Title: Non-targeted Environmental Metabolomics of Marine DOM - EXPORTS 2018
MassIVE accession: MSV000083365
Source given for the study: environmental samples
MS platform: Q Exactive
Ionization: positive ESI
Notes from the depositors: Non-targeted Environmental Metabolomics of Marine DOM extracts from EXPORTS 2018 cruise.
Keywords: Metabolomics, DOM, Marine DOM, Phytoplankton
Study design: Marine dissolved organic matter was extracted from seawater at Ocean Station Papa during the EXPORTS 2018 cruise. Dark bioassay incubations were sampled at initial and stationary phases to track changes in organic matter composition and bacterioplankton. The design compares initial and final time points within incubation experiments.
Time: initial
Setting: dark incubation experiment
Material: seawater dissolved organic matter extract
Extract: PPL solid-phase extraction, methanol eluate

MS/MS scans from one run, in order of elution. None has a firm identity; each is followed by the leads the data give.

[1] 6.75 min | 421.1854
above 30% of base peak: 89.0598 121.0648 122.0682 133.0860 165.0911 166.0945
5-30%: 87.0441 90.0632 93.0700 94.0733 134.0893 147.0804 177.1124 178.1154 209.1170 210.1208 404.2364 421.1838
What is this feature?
Likely formula C22H28O8 ([M+H]+, ion C22H29O8+). This scan alone may not settle the call.
Peak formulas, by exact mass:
- m/z 421.1838 C22H29O8+ (precursor)
- m/z 209.1170 C12H17O3+
- m/z 177.1124 C8H17O4+
- m/z 165.0911 C10H13O2+
- m/z 147.0804 C10H11O+
- m/z 133.0860 C6H13O3+
- m/z 121.0648 C8H9O+
- m/z 93.0700 C7H9+
- m/z 89.0598 C4H9O2+
- m/z 87.0441 C4H7O2+

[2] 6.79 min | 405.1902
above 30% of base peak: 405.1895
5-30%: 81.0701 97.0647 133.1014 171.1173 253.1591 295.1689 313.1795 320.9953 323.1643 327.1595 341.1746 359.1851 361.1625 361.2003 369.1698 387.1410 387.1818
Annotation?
Ion formula probably C22H29O7+.
Peak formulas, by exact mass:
- m/z 405.1895 C22H29O7+ (precursor)
- m/z 387.1818 C22H27O6+ (H2O lost)
- m/z 369.1698 C22H25O5+ (2 H2O lost)
- m/z 361.2003 C21H29O5+ (CO2 lost)
- m/z 359.1851 C21H27O5+ (CH2O2 lost)
- m/z 341.1746 C21H25O4+ (CH2O2 + H2O lost)
- m/z 327.1595 C20H23O4+ (C2H6O3 lost)
- m/z 323.1643 C21H23O3+ (CH6O4 lost)
- m/z 313.1795 C20H25O3+ (C2H4O4 lost)
- m/z 295.1689 C20H23O2+ (C2H6O5 lost)
- m/z 253.1591 C18H21O+ (C4H8O6 lost)
- m/z 171.1173 C13H15+
- m/z 133.1014 C10H13+
- m/z 97.0647 C6H9O+
- m/z 81.0701 C6H9+

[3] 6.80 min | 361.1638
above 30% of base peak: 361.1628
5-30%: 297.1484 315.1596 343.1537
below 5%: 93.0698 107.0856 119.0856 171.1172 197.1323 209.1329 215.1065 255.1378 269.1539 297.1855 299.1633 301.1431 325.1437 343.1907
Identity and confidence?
Neutral losses: H2O to 343.1537, 2 H2O to 325.1437, CH2O2 + H2O to 297.1484, C6H10O4 to 215.1065. Tentative formulas, best first: C20H25O6+ (score 0.89, explains 86%). Assuming C20H25O6+: fragments: 343.1537 C20H23O5+, 325.1437 C20H21O4+, 315.1596 C19H23O4+, 301.1431 C18H21O4+, 297.1484 C19H21O3+, 269.1539 C18H21O2+, 255.1378 C17H19O2+, 215.1065 C14H15O2+, 209.1329 C16H17+, 197.1323 C15H17+, 171.1172 C13H15+, 119.0856 C9H11+, 107.0856 C8H11+, 93.0698 C7H9+. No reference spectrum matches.
